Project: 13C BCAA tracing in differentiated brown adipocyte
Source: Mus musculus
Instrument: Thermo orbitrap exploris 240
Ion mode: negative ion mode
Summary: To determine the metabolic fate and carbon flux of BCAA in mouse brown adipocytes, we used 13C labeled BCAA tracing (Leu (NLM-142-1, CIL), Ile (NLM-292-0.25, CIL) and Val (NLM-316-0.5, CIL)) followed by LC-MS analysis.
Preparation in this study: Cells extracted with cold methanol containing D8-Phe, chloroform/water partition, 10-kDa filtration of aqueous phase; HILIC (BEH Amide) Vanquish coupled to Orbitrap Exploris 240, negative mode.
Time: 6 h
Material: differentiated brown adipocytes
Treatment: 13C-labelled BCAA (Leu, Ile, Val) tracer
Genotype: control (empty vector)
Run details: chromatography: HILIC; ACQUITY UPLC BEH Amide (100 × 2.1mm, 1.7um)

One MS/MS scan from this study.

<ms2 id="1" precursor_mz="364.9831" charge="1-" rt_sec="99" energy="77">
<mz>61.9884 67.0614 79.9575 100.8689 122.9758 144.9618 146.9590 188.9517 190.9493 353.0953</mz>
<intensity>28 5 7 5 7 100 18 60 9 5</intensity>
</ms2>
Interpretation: Likely inorganic or metal-containing ion.
